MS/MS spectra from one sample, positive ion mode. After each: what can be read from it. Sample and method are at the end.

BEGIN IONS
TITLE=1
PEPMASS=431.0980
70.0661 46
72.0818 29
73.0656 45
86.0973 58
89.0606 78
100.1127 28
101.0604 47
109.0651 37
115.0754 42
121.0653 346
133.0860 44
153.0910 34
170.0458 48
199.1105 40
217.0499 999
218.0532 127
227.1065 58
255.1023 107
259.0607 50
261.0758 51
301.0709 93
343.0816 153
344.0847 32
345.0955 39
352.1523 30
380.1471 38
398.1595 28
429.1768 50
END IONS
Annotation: Formula candidates: C22H15N4O6+ (96% of fragment height). Low-mass fragments fit 89.0606 C4H9O2+, 86.0973 C5H12N+. RT = 4.0 min

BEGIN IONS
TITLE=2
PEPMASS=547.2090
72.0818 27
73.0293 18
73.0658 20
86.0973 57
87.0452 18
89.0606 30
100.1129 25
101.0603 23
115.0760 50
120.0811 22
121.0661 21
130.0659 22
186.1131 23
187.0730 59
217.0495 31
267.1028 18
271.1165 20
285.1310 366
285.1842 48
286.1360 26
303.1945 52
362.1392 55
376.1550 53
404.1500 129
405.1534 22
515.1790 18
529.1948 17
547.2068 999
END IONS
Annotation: Low-mass fragments fit 130.0659 C9H8N+, 120.0811 C8H10N+, 115.0760 C6H11O2+, 101.0603 C5H9O2+, 100.1129 C6H14N+, 89.0606 C4H9O2+, 86.0973 C5H12N+, 73.0658 C4H9O+, 72.0818 C4H10N+. Possible markers: 86.0973 (leucine or isoleucine immonium). RT = 4.0 min

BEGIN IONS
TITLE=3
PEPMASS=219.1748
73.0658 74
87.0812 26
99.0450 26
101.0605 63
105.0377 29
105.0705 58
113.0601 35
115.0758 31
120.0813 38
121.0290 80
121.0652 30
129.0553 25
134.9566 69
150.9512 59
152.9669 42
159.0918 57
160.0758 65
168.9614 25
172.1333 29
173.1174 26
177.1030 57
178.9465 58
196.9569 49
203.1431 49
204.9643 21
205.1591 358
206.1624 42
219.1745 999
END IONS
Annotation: Formula candidates: C15H23O+ (31% of fragment height). Low-mass fragments fit 105.0705 C8H9+, 87.0812 C5H11O+, 73.0658 C4H9O+. RT = 4.0 min

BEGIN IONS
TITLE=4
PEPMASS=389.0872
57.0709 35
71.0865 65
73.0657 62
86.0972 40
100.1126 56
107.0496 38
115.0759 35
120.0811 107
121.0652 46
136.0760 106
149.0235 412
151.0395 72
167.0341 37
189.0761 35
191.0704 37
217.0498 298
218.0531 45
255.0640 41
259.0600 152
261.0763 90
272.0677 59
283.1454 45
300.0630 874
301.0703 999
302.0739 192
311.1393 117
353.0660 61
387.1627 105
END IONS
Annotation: Formula candidates: C17H17ClF3N2O3+ (89% of fragment height). Low-mass fragments fit 120.0811 C8H10N+, 100.1126 C6H14N+, 73.0657 C4H9O+, 71.0865 C5H11+. RT = 4.0 min

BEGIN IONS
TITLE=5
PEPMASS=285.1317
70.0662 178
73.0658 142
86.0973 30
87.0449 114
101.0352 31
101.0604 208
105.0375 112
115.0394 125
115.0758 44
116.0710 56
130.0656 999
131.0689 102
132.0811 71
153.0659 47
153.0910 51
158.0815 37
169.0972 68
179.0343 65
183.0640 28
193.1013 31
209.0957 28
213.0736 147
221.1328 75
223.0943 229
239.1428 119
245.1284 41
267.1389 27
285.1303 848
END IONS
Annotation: Low-mass fragments fit 132.0811 C9H10N+, 130.0656 C9H8N+, 116.0710 C5H10NO2+, 115.0394 C5H7O3+, 101.0604 C5H9O2+, 87.0449 C4H7O2+, 73.0658 C4H9O+, 70.0662 C4H8N+. Possible markers: 130.0656 (indole methylene), 70.0662 (proline immonium). RT = 4.0 min

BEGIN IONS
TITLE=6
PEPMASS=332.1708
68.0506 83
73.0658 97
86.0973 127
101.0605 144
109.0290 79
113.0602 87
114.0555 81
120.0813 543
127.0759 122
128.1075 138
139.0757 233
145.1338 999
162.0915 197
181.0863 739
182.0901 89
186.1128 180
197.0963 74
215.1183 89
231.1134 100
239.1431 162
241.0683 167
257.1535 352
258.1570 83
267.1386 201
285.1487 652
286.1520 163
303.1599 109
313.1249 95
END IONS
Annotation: Ion formula probably C15H26NO7+. Another ion of the same compound would help confirm this. Some main peaks are unassigned, so the spectrum may be mixed. RT = 4.0 min

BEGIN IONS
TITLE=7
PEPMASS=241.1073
73.0658 65 C4H9O+
81.0344 588 C5H5O+
82.0377 34
83.0499 25
97.0292 32
99.0448 85 C5H7O2+
101.0239 23
101.0604 83 C5H9O2+
109.0289 185 C6H5O2+
115.0758 21
127.0394 295 C6H7O3+
128.0428 25
139.0733 25
153.0910 402 C9H13O2+ (loss of C3H4O3)
154.0945 48
162.9737 24
169.0495 145 C8H9O4+ (loss of C4H8O)
180.9844 50
181.0861 231 C10H13O3+ (loss of C2H4O2)
182.0899 28
187.1232 53
199.0968 999 C10H15O4+ (loss of C2H2O)
200.1002 121
215.1183 47
241.1060 33 C12H17O5+ precursor
END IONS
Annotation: Ion formula probably C12H17O5+. Another ion of the same compound would help confirm this. RT = 4.0 min

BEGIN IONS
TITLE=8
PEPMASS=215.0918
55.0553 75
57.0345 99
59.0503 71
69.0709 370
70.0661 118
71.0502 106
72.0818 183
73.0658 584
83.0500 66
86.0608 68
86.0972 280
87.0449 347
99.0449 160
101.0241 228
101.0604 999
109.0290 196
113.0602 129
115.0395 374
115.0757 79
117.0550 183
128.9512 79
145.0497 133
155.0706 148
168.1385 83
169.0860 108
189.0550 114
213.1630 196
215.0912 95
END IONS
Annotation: Mass differences fit CH2O2 to 169.0860, C2H4O2 to 155.0706. Low-mass fragments fit 117.0550 C5H9O3+, 115.0757 C6H11O2+, 115.0395 C5H7O3+, 113.0602 C6H9O2+, 109.0290 C6H5O2+, 101.0604 C5H9O2+, 101.0241 C4H5O3+, 99.0449 C5H7O2+, 87.0449 C4H7O2+, 86.0608 C4H8NO+, 83.0500 C5H7O+, 73.0658 C4H9O+, 72.0818 C4H10N+, 71.0502 C4H7O+, 70.0661 C4H8N+, 69.0709 C5H9+, 57.0345 C3H5O+. RT = 4.0 min

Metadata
Sample origin: Fusarium fujikuroi
Instrument: Q Exactive
This injection: material: culture extract; medium: low-nitrogen ICI medium (6 mM NH4NO3); treatment: conditioned medium of R. solanacearum GMI1000 (ralsolamycin producer)
Title: Fusarium
Tags: Co-Culture 10% ICI 100% ICI
